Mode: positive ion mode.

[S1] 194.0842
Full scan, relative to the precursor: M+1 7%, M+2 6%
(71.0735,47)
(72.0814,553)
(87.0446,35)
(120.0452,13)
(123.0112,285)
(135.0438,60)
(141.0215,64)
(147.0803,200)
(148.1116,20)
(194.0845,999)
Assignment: Ion formula probably C7H16NO3S+. It comes off at 12.6 min. CE 35.
Assigned peaks: 72.0814 = C4H10N+; 87.0446 = C4H7O2+; 123.0112 = C3H7O3S+ (C4H9N lost); 194.0845 = C7H16NO3S+ (precursor)

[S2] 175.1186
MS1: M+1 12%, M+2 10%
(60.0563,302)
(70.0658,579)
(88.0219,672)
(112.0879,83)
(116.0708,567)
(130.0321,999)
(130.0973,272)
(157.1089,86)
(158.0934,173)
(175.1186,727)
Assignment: Likely Arginine, NC(N)=NCCCC(N)C(=O)O (C6H14N4O2, [M+H]+). Likely class: Carboxylic acids and derivatives. It comes off at 12.5 min. CE 35.
Assigned peaks: 70.0658 = C4H8N+; 112.0879 = C5H10N3+ (CH5NO2 lost); 116.0708 = C5H10NO2+ from *CCCC(N)C(=O)O; 130.0973 = C5H12N3O+ (CH3NO lost); 157.1089 = C6H13N4O+ (H2O lost); 158.0934 = C6H12N3O2+ (NH3 lost); 175.1186 = C6H15N4O2+ (precursor)
Ranked candidates for C6H14N4O2 [M+H]+: Arginine, NC(N)=NCCCC(N)C(=O)O: 89%; something else: 11%

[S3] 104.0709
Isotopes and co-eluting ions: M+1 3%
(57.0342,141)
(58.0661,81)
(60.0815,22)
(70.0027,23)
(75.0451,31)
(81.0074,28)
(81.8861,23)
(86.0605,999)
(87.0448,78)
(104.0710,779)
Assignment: [M+H]+ of C4H9NO2; best candidate, uncertain: 3-aminoisobutanoic acid, CC(CN)C(=O)O. It comes off at 12.4 min. CE 35.
Assigned peaks: 57.0342 = C3H5O+ (CH5NO lost); 58.0661 = C3H8N+ (CH2O2 lost); 86.0605 = C4H8NO+ (H2O lost); 87.0448 = C4H7O2+ (NH3 lost); 104.0710 = C4H10NO2+ (precursor)
Ranked candidates for C4H9NO2 [M+H]+: 3-aminoisobutanoic acid, CC(CN)C(=O)O: 62%; something else: 38%

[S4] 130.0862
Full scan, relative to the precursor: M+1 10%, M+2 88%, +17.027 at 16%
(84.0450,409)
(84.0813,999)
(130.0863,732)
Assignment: [M+H]+ of C6H11NO2; best candidate, uncertain: Pipecolic acid, O=C(O)C1CCCCN1. Likely class: Carboxylic acids and derivatives. It comes off at 11.7 min. CE 35.
Assigned peaks: 84.0450 = C4H6NO+ (C2H6O lost); 84.0813 = C5H10N+ (CH2O2 lost); 130.0863 = C6H12NO2+ (precursor)
Ranked candidates for C6H11NO2 [M+H]+: Pipecolic acid, O=C(O)C1CCCCN1: 70%; something else: 30%

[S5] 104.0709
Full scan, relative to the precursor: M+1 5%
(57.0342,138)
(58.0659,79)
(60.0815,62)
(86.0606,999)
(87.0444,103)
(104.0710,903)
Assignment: [M+H]+ of C4H9NO2; best candidate, uncertain: 3-aminoisobutanoic acid, CC(CN)C(=O)O. It comes off at 11.6 min. CE 35.
Assigned peaks: 57.0342 = C3H5O+ (CH5NO lost); 58.0659 = C3H8N+ (CH2O2 lost); 60.0815 = C3H10N+ (CO2 lost); 86.0606 = C4H8NO+ (H2O lost); 87.0444 = C4H7O2+ (NH3 lost); 104.0710 = C4H10NO2+ (precursor)
Ranked candidates for C4H9NO2 [M+H]+: 3-aminoisobutanoic acid, CC(CN)C(=O)O: 62%; something else: 38%

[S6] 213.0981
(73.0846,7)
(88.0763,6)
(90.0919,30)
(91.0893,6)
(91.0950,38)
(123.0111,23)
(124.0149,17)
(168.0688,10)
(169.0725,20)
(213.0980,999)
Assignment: Composition C7H18NO4S+; not identified further. The selected precursor is its M+1 isotope peak. It comes off at 12.3 min. CE 35.

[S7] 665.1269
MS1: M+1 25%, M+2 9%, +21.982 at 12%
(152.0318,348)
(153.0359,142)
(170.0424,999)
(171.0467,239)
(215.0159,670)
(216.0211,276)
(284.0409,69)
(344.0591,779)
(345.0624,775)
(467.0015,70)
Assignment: Ion formula probably C22H30N2NaO20+. It comes off at 12.4 min. CE 35.
Assigned peaks: 152.0318 = C5H7NNaO3+; 170.0424 = C5H9NNaO4+; 284.0409 = C11H10NO8+; 344.0591 = C11H15NNaO10+; 467.0015 = C11H12N2NaO17+

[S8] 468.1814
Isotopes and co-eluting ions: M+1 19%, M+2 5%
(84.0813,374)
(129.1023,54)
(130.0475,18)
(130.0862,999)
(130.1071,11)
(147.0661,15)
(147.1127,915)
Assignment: Formula candidates: C17H30N3O12+ 0.86. The first would be C17H29N3O12 as [M+H]+. Assuming C17H30N3O12+: main product ions: 147.1127 C6H15N2O2+, 130.0862 C6H12NO2+, 129.1023 C6H13N2O+, 84.0813 C5H10N+. It comes off at 12.5 min. CE 35.

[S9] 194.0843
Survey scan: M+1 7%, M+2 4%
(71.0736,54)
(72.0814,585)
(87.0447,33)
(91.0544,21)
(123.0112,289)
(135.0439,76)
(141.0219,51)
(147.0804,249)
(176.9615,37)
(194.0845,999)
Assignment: Ion formula probably C7H16NO3S+. It comes off at 12.1 min. CE 35.
Assigned peaks: 72.0814 = C4H10N+; 87.0447 = C4H7O2+; 123.0112 = C3H7O3S+ (C4H9N lost); 194.0845 = C7H16NO3S+ (precursor)

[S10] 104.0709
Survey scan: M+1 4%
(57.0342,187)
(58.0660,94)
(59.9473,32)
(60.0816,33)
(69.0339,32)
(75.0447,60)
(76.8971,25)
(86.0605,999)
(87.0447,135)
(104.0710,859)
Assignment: [M+H]+ of C4H9NO2; best candidate, uncertain: 3-aminoisobutanoic acid, CC(CN)C(=O)O. It comes off at 12.0 min. CE 35.
Assigned peaks: 57.0342 = C3H5O+ (CH5NO lost); 58.0660 = C3H8N+ (CH2O2 lost); 75.0447 = C3H7O2+ (CH3N lost); 86.0605 = C4H8NO+ (H2O lost); 87.0447 = C4H7O2+ (NH3 lost); 104.0710 = C4H10NO2+ (precursor)
Ranked candidates for C4H9NO2 [M+H]+: 3-aminoisobutanoic acid, CC(CN)C(=O)O: 61%; something else: 39%

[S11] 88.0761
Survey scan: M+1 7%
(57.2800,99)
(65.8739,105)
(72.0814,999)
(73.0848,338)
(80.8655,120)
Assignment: Composition C4H10NO+; not identified further. It comes off at 12.6 min. CE 35.

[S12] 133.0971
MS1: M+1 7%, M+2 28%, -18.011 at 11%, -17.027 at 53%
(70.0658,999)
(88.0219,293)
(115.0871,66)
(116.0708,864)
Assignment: Likely Ornithine, NCCCC(N)C(=O)O (C5H12N2O2, [M+H]+). Likely class: Carboxylic acids and derivatives. It comes off at 12.2 min. CE 35.
Assigned peaks: 70.0658 = C4H8N+ (CH5NO2 lost); 115.0871 = C5H11N2O+ (H2O lost); 116.0708 = C5H10NO2+ (NH3 lost)
Ranked candidates for C5H12N2O2 [M+H]+: Ornithine, NCCCC(N)C(=O)O: 82%; something else: 18%

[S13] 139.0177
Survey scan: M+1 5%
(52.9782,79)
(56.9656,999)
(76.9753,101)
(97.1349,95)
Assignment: Likely inorganic or metal-containing ion. It comes off at 11.9 min. CE 35.

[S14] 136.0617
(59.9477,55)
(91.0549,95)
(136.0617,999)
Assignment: Composition C5H6N5+; not identified further. May be an in-source fragment. The spectrum may be mixed. It comes off at 12.0 min. CE 35.

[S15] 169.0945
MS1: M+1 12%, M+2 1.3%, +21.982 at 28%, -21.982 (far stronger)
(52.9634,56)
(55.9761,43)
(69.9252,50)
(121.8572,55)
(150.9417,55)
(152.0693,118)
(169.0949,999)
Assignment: Composition C6H14N2NaO2+; not identified further. A better scan would help confirm this. It comes off at 12.3 min. CE 35.

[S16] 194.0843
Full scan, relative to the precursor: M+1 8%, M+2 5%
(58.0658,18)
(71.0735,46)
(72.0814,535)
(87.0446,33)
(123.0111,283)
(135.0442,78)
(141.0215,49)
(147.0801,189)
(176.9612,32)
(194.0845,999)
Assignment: Ion formula probably C7H16NO3S+. It comes off at 11.7 min. CE 35.
Assigned peaks: 72.0814 = C4H10N+; 87.0446 = C4H7O2+; 123.0111 = C3H7O3S+ (C4H9N lost); 194.0845 = C7H16NO3S+ (precursor)

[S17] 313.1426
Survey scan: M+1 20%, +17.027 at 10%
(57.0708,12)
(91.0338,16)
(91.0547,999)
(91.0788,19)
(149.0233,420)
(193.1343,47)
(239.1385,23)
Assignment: [M+H]+ of C19H20O4; probably Benzyl butyl phthalate, CCCCOC(=O)c1ccccc1C(=O)OCc1ccccc1 or a near isomer. Likely class: Benzene and substituted derivatives. It comes off at 11.5 min. CE 35.
Assigned peaks: 91.0547 = C7H7+; 149.0233 = C8H5O3+
Ranked candidates for C19H20O4 [M+H]+: Benzyl butyl phthalate, CCCCOC(=O)c1ccccc1C(=O)OCc1ccccc1: 86%; something else: 14%

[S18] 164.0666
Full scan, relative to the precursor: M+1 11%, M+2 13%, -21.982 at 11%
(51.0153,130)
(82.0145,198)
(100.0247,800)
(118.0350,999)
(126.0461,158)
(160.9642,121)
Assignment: Probably not a sample metabolite as such: magnesium adduct ion, MgC6H10N3O+. It comes off at 11.7 min. CE 35.

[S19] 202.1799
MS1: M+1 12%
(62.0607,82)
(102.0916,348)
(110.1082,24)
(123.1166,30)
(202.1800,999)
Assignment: Likely 4-Hydroxy-1-(2-hydroxyethyl)-2,2,6,6-tetramethylpiperidine, CC1(C)CC(O)CC(C)(C)N1CCO (C11H23NO2, [M+H]+). Likely class: Piperidines. It comes off at 11.9 min. CE 35.
Assigned peaks: 62.0607 = C2H8NO+; 102.0916 = C5H12NO+; 123.1166 = C9H15+ (C2H9NO2 lost); 202.1800 = C11H24NO2+ (precursor)
Ranked candidates for C11H23NO2 [M+H]+: 4-Hydroxy-1-(2-hydroxyethyl)-2,2,6,6-tetramethylpiperidine, CC1(C)CC(O)CC(C)(C)N1CCO: 78%; 1-(2-hydroxyethyl)-2,2,5,6-tetramethylpiperidin-4-ol, CC1C(O)CC(C)(C)N(CCO)C1C: 4%; 1-(2-hydroxyethyl)-2,2,5,5-tetramethylpiperidin-4-ol, CC1(C)CN(CCO)C(C)(C)CC1O: 4%; something else: 14%

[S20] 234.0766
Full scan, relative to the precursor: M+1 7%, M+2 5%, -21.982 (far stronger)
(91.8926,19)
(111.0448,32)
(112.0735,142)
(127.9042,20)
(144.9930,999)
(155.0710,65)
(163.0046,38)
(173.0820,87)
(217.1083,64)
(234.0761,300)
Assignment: [M+Na]+ of C7H17NO4S; best candidate, uncertain: C[N+](C)(CCO)CCCS(=O)(=O)[O-]. Likely class: Organic sulfonic acids and derivatives. It comes off at 12.1 min. CE 35.
Assigned peaks: 112.0735 = C4H11NNaO+; 144.9930 = C3H6NaO3S+ (C4H11NO lost); 234.0761 = C7H17NNaO4S+ (precursor)
Ranked candidates for C7H17NO4S [M+Na]+: C[N+](C)(CCO)CCCS(=O)(=O)[O-]: 59%; something else: 41%

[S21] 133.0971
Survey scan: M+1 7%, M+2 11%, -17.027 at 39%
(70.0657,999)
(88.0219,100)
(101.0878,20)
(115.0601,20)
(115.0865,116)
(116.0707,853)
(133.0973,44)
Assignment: Likely Ornithine, NCCCC(N)C(=O)O (C5H12N2O2, [M+H]+). Likely class: Carboxylic acids and derivatives. It comes off at 11.8 min. CE 35.
Assigned peaks: 70.0657 = C4H8N+ (CH5NO2 lost); 115.0865 = C5H11N2O+ (H2O lost); 116.0707 = C5H10NO2+ (NH3 lost); 133.0973 = C5H13N2O2+ (precursor)
Ranked candidates for C5H12N2O2 [M+H]+: Ornithine, NCCCC(N)C(=O)O: 83%; something else: 17%

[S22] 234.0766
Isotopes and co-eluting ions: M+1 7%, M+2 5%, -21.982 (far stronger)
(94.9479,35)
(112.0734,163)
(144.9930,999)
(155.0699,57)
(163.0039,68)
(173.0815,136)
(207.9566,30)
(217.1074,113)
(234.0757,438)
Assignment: [M+Na]+ of C7H17NO4S; best candidate, uncertain: C[N+](C)(CCO)CCCS(=O)(=O)[O-]. Likely class: Organic sulfonic acids and derivatives. It comes off at 12.9 min. CE 35.
Assigned peaks: 112.0734 = C4H11NNaO+; 144.9930 = C3H6NaO3S+ (C4H11NO lost); 163.0039 = C3H8NaO4S+ (C4H9N lost); 234.0757 = C7H17NNaO4S+ (precursor)
Ranked candidates for C7H17NO4S [M+Na]+: C[N+](C)(CCO)CCCS(=O)(=O)[O-]: 59%; something else: 41%

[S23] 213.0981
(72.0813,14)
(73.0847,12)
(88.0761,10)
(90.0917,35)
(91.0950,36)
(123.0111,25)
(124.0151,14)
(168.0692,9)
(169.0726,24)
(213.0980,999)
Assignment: Composition C7H18NO4S+; not identified further. Likely class: Organic sulfonic acids and derivatives. The selected precursor is its M+1 isotope peak. It comes off at 11.6 min. CE 35.

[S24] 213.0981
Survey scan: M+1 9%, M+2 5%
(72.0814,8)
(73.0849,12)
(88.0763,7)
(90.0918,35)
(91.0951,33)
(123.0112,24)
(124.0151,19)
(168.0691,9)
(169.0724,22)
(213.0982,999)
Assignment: Composition C7H18NO4S+; not identified further. Likely class: Organic sulfonic acids and derivatives. The selected precursor is its M+1 isotope peak. It comes off at 12.8 min. CE 35.

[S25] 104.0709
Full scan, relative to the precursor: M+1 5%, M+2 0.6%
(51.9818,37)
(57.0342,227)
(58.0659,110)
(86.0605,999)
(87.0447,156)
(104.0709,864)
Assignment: [M+H]+ of C4H9NO2; best candidate, uncertain: 3-aminoisobutanoic acid, CC(CN)C(=O)O. It comes off at 12.8 min. CE 35.
Assigned peaks: 57.0342 = C3H5O+ (CH5NO lost); 58.0659 = C3H8N+ (CH2O2 lost); 86.0605 = C4H8NO+ (H2O lost); 87.0447 = C4H7O2+ (NH3 lost); 104.0709 = C4H10NO2+ (precursor)
Ranked candidates for C4H9NO2 [M+H]+: 3-aminoisobutanoic acid, CC(CN)C(=O)O: 62%; something else: 38%

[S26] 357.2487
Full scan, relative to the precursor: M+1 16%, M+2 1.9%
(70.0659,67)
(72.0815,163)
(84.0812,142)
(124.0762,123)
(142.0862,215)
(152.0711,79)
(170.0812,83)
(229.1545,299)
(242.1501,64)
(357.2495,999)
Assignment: Ion formula probably C17H33N4O4+. The call may need more than this one scan. It comes off at 11.6 min. CE 35.
Assigned peaks: 70.0659 = C4H8N+; 72.0815 = C4H10N+; 84.0812 = C5H10N+; 124.0762 = C7H10NO+; 142.0862 = C7H12NO2+; 152.0711 = C8H10NO2+; 170.0812 = C8H12NO3+; 229.1545 = C11H21N2O3+; 242.1501 = C11H20N3O3+; 357.2495 = C17H33N4O4+ (precursor)

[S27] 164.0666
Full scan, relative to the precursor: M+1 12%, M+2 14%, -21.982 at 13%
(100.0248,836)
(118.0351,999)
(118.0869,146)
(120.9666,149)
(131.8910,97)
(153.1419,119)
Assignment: Probably not a sample metabolite as such: magnesium adduct ion, MgC6H10N3O+. It comes off at 12.1 min. CE 35.

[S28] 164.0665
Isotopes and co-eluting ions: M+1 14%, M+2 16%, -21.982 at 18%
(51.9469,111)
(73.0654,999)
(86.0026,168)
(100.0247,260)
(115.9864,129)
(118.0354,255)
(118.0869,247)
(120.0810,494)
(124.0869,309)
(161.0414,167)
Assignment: Probably not a sample metabolite as such: magnesium adduct ion, MgC6H10N3O+. A better scan would help confirm this. It comes off at 12.5 min. CE 35.

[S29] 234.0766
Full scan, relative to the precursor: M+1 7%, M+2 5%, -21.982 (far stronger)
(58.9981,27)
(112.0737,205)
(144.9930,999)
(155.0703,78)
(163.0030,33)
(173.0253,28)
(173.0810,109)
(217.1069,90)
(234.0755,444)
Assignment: [M+Na]+ of C7H17NO4S; best candidate, uncertain: C[N+](C)(CCO)CCCS(=O)(=O)[O-]. Likely class: Organic sulfonic acids and derivatives. It comes off at 11.6 min. CE 35.
Assigned peaks: 112.0737 = C4H11NNaO+; 144.9930 = C3H6NaO3S+ (C4H11NO lost); 234.0755 = C7H17NNaO4S+ (precursor)
Ranked candidates for C7H17NO4S [M+Na]+: C[N+](C)(CCO)CCCS(=O)(=O)[O-]: 59%; something else: 41%

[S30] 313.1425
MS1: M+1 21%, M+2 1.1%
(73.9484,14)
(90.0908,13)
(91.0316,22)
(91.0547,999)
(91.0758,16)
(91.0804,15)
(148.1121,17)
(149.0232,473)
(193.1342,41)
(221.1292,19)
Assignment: [M+H]+ of C19H20O4; probably Benzyl butyl phthalate, CCCCOC(=O)c1ccccc1C(=O)OCc1ccccc1 or a near isomer. Likely class: Benzene and substituted derivatives. It comes off at 11.9 min. CE 35.
Assigned peaks: 91.0547 = C7H7+; 149.0232 = C8H5O3+
Ranked candidates for C19H20O4 [M+H]+: Benzyl butyl phthalate, CCCCOC(=O)c1ccccc1C(=O)OCc1ccccc1: 86%; something else: 14%

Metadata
Organism or sample type: Mus musculus
Acquired on: Thermo Q Exactive Orbitrap
Preparation in this study: Tissue homogenized in 80% methanol by bead mill, serum extracted with methanol, dried and reconstituted in 50% acetonitrile; ZIC-pHILIC UHPLC on Q Exactive Orbitrap, polarity switching.
Material: fetal brain
Time: embryonic day 15
Health: normal pregnancy (euglycemic)
Genotype: wild type dam
Treatment: 13C-glucose infusion of dam for 3 hours
Study: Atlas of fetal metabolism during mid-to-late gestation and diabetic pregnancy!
